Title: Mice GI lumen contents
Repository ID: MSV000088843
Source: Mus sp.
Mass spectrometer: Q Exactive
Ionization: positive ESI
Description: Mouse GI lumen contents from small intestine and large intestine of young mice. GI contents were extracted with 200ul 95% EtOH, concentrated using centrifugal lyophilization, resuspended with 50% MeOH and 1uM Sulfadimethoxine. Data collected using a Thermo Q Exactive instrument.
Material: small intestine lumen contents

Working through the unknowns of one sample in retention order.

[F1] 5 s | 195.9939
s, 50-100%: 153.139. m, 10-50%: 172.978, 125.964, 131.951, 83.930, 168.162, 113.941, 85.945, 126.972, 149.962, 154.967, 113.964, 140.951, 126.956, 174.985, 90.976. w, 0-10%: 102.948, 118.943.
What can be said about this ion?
Reads as inorganic or metal-containing ion. (p = 0.80)

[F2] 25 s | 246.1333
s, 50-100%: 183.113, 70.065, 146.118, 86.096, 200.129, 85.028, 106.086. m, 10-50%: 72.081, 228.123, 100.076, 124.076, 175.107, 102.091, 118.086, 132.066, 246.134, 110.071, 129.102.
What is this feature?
Ion formula probably C11H20NO5+. Likely class: Carboxylic acids and derivatives. (p = 0.80).
Peaks:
  70.065 C4H8N+
  72.081 C4H10N+
  85.028 C4H5O2+
  86.096 C5H12N+
  100.076 C5H10NO+
  102.091 C5H12NO+
  106.086 C4H12NO2+
  118.086 C5H12NO2+
  124.076 C7H10NO+
  132.066 C5H10NO3+
  146.118 C7H16NO2+
  200.129 C10H18NO3+ loss of CH2O2
  228.123 C11H18NO4+ loss of H2O
  246.134 precursor

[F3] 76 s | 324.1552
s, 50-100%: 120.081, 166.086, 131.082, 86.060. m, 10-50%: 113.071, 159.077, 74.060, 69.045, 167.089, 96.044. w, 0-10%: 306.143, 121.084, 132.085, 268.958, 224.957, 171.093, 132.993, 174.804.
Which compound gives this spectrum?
[M+H]+ of C15H21N3O5; a weak lead is Gly-Thr-Phe, CC(O)C(NC(=O)CN)C(=O)NC(Cc1ccccc1)C(=O)O or something close to it. (p = 0.59).
Peaks:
  69.045 C3H5N2+
  74.060 C3H8NO+
  86.060 C4H8NO+
  96.044 C5H6NO+
  113.071 C5H9N2O+
  120.081 C8H10N+
  131.082 C5H11N2O2+
  159.077 C6H11N2O3+
  166.086 C9H12NO2+
Possible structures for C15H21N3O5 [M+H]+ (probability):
  Gly-Thr-Phe, CC(O)C(NC(=O)CN)C(=O)NC(Cc1ccccc1)C(=O)O 59%
  Thr-Gly-Phe, CC(O)C(N)C(=O)NCC(=O)NC(Cc1ccccc1)C(=O)O 5%
  not listed 36%

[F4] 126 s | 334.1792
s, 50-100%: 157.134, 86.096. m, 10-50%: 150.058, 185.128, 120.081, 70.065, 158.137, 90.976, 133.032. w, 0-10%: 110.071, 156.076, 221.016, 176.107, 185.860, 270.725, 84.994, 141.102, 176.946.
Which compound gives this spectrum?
[M+H]+ of C14H27N3O4S; a weak lead is Ala-Leu-Met, CSCCC(NC(=O)C(CC(C)C)NC(=O)C(C)N)C(=O)O or something close to it. (p = 0.51).
Peaks:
  70.065 C4H8N+
  86.096 C5H12N+
  110.071 C5H8N3+
  120.081 C8H10N+
  133.032 C5H9O2S+
  141.102 C7H13N2O+
  150.058 C5H12NO2S+
  156.076 C6H10N3O2+
  157.134 C8H17N2O+
  176.107 C11H14NO+
  185.128 C9H17N2O2+
Possible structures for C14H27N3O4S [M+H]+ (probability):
  Ala-Leu-Met, CSCCC(NC(=O)C(CC(C)C)NC(=O)C(C)N)C(=O)O 20%
  Ala-Ile-Met, CCC(C)C(NC(=O)C(C)N)C(=O)NC(CCSC)C(=O)O 12%
  not listed 68%

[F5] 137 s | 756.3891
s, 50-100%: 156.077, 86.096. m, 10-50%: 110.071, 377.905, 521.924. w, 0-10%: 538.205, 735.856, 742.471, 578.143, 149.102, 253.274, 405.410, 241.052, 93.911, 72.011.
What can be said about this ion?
Fragments with one fitting formula: 156.077 C6H10N3O2+, 110.071 C5H8N3+, 86.096 C5H12N+. Possible markers: 110.071 (histidine immonium), 86.096 (leucine or isoleucine immonium). Formula: undetermined. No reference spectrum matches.

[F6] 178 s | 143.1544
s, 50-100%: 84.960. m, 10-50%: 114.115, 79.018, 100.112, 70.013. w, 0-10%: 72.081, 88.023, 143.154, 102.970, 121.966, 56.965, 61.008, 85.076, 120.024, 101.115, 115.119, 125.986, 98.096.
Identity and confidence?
C8H19N2+; most likely C8H18N2 as [M+H]+. No structure assigned. Much of the strong signal is not assigned to this ion.

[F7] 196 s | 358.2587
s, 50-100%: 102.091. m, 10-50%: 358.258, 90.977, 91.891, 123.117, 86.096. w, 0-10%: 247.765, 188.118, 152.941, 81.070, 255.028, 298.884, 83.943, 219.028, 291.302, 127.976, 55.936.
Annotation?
Fragments with one fitting formula: 123.117 C9H15+, 102.091 C5H12NO+, 86.096 C5H12N+, 81.070 C6H9+. Ranked ion formulas (unconfirmed): C19H36NO5+ 0.20. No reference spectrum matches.

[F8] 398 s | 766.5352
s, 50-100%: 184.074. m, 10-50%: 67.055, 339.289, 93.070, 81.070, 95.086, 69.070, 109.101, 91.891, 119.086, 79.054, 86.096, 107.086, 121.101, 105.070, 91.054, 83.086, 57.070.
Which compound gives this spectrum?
C43H77NO8P+; most likely C43H76NO8P as [M+H]+. No structure assigned. Likely class: Glycerophospholipids. (p = 0.88).
Peaks:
  57.070 C4H9+
  67.055 C5H7+
  69.070 C5H9+
  79.054 C6H7+
  81.070 C6H9+
  83.086 C6H11+
  86.096 C5H12N+
  91.054 C7H7+
  93.070 C7H9+
  95.086 C7H11+
  105.070 C8H9+
  107.086 C8H11+
  109.101 C8H13+
  119.086 C9H11+
  121.101 C9H13+
  184.074 C5H15NO4P+
  339.289 C21H39O3+
